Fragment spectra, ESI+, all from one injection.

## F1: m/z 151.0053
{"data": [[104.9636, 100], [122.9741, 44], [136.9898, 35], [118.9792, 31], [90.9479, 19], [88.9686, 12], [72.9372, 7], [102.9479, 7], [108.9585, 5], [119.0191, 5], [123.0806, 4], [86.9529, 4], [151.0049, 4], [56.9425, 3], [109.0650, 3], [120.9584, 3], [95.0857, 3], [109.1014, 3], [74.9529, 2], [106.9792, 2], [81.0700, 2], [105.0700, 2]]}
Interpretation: Reads as inorganic or metal-containing ion. Confidence 0.80. It comes off at 14.1 min.

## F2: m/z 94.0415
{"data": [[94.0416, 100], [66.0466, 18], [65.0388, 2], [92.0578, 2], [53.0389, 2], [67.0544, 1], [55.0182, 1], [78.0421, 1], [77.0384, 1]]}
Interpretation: Losses from the precursor: CO to 66.0466. By mass alone: 65.0388 C5H5+, 53.0389 C4H5+. No formula scored well. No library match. It comes off at 14.1 min.

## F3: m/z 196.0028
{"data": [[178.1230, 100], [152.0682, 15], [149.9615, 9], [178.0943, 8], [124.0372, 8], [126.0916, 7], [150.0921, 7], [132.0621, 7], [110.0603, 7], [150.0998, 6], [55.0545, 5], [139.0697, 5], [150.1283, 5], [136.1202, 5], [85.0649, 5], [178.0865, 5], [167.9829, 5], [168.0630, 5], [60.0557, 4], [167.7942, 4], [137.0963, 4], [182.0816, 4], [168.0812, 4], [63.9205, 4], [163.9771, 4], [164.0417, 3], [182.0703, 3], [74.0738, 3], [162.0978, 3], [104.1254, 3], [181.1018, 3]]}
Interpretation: Likely iron adduct ion: FeC4H12O5+. A better scan would help confirm this. Confidence 0.95. It comes off at 14.1 min.

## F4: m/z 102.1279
{"data": [[102.1279, 100, "precursor"], [58.0654, 28, "C3H8N+ loss of C3H8"], [74.0966, 18, "C4H12N+ loss of C2H4"], [74.0602, 6], [57.0702, 4, "C4H9+ loss of C2H7N"], [72.0809, 3, "C4H10N+ loss of C2H6"], [74.0239, 2], [56.0498, 2], [84.0809, 2], [85.0286, 2], [84.0445, 2], [85.0651, 1], [60.0447, 1]]}
Interpretation: Tentatively Triethylamine, CCN(CC)CC (C6H15N, [M+H]+). Class: Organonitrogen compounds. Confidence 0.55. It comes off at 14.1 min.
Candidates for C6H15N [M+H]+, with the chance of each: Triethylamine, CCN(CC)CC, p=55% | something else, p=45%

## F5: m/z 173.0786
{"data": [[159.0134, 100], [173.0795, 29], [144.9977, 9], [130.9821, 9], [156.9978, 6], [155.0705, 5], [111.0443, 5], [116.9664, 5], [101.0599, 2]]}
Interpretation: Best ion formula, uncertain: C6H14NaO4+. Another ion of the same compound would help confirm this. Some main peaks are unassigned, so the spectrum may be mixed. It comes off at 14.1 min.

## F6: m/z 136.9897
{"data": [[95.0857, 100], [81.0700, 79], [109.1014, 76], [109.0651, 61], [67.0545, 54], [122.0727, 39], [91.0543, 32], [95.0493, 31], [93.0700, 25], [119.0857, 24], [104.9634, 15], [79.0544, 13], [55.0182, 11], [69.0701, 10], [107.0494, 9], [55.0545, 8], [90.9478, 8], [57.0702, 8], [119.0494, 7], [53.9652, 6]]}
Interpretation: Likely iron adduct ion: FeC2H9O3+. A better scan would help confirm this. Confidence 0.95. It comes off at 14.2 min.

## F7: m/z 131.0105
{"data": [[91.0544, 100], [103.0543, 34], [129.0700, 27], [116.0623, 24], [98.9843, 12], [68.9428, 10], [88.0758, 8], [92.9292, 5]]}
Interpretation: Losses from the precursor: CH4O to 98.9843. No formula scored well. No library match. It comes off at 14.2 min.

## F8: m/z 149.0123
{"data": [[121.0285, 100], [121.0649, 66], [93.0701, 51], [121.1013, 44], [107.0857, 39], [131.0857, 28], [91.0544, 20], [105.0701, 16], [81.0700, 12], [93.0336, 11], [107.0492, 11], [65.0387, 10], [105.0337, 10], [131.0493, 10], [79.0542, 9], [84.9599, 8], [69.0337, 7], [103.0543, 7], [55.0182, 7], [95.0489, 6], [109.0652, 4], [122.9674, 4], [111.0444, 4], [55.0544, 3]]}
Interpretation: By mass alone: 69.0337 C4H5O+, 55.0182 C3H3O+. No formula scored well. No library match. It comes off at 14.2 min.

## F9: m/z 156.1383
{"data": [[58.0654, 100, "C3H8N+ loss of C6H10O"], [156.1386, 62, "precursor"], [98.9844, 43], [110.0966, 8, "C7H12N+ loss of C2H6O"], [83.0494, 6, "C5H7O+ loss of C4H11N"], [138.0919, 6], [139.1121, 4, "C9H15O+ loss of NH3"], [109.9671, 4], [127.0157, 4], [128.0190, 4], [69.0700, 4], [128.1071, 4], [97.0649, 3], [55.0545, 3], [139.0758, 3], [141.0701, 2], [97.1015, 2], [126.0916, 2], [91.9668, 2]]}
Interpretation: Tentatively Triacetonamine, CC1(C)CC(=O)CC(C)(C)N1 (C9H17NO, [M+H]+). Class: Piperidines. Confidence 0.61. It comes off at 14.2 min.
Candidates, with the chance of each: Triacetonamine, CC1(C)CC(=O)CC(C)(C)N1 as [M+H]+, p=61% | 1,1,2,5-tetramethylpiperidin-1-ium-4-one, CC1C[N+](C)(C)C(C)CC1=O as [M]+, p=7% | 1,1,3,5-tetramethylpiperidin-1-ium-4-one, CC1C[N+](C)(C)CC(C)C1=O as [M]+, p=4% | something else, p=28%

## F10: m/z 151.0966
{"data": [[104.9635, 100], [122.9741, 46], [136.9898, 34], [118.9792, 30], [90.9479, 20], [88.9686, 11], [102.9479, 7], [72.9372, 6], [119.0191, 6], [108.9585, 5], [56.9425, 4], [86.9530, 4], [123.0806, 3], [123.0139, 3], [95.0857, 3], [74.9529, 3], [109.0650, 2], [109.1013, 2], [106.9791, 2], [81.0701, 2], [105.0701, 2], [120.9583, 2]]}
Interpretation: C6H15O4+; most likely C6H14O4 as [M+H]+. No structure assigned. Some main peaks are unassigned, so the spectrum may be mixed. It comes off at 14.2 min.

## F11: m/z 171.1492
{"data": [[171.1494, 100, "precursor"], [89.0711, 55, "C3H9N2O+ loss of C6H10"], [157.0181, 45], [72.0445, 23, "C3H6NO+ loss of C6H13N"], [143.0858, 9], [83.0856, 6, "C6H11+ loss of C3H8N2O"], [128.9866, 4], [143.0025, 4], [156.0936, 3], [155.0024, 3], [114.9711, 2], [129.0700, 2], [128.0623, 1], [153.0912, 1], [125.0963, 1]]}
Interpretation: Tentatively 3-Cyclohexyl-1,1-dimethylurea, CN(C)C(=O)NC1CCCCC1 (C9H18N2O, [M+H]+). Confidence 0.52. It comes off at 14.3 min.
Candidates for C9H18N2O [M+H]+, with the chance of each: 3-Cyclohexyl-1,1-dimethylurea, CN(C)C(=O)NC1CCCCC1, p=52% | something else, p=48%

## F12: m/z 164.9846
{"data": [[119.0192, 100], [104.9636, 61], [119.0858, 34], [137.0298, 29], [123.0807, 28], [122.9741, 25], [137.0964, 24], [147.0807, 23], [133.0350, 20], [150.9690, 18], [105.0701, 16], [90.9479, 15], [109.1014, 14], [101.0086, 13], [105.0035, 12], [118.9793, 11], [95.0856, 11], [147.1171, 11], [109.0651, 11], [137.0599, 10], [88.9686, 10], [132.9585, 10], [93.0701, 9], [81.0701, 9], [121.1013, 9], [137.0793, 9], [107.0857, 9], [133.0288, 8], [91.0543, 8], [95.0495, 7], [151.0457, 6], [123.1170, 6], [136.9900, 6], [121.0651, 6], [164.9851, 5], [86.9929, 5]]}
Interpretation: Likely iron adduct ion: FeC3H9O4+. A better scan would help confirm this. Confidence 0.95. It comes off at 14.3 min.

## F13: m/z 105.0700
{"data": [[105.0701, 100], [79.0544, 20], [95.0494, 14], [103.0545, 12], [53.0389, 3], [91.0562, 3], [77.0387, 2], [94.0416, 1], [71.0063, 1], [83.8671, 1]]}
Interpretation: The ion is C8H9+. It comes off at 14.3 min.

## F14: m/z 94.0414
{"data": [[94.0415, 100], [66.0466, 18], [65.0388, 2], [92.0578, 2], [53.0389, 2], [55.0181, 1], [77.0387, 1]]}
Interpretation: Losses from the precursor: CO to 66.0466. By mass alone: 65.0388 C5H5+, 55.0181 C3H3O+, 53.0389 C4H5+. No formula scored well. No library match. It comes off at 14.3 min.

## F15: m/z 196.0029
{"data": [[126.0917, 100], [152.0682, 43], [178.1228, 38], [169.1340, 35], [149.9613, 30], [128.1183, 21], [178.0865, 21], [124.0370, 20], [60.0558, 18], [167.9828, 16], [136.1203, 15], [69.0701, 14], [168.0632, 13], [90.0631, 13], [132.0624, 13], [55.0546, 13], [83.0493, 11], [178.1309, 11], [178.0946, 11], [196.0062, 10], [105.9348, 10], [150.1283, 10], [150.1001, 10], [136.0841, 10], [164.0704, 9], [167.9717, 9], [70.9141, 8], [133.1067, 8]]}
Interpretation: Likely iron adduct ion: FeC4H12O5+. A better scan would help confirm this. Confidence 0.95. It comes off at 14.3 min.

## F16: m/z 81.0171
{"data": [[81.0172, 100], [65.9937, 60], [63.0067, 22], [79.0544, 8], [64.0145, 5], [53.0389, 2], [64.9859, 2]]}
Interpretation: Losses from the precursor: H2O to 63.0067. No formula scored well. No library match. It comes off at 14.3 min.

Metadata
Mass spectrometer: Q Exactive HF
This injection: setting: river, Luxembourg monitoring; material: river surface water; extract: solid-phase extraction (HLB disk), acetonitrile/water 10:90; method: LC-HRMS Q Exactive HF, positive mode
Title: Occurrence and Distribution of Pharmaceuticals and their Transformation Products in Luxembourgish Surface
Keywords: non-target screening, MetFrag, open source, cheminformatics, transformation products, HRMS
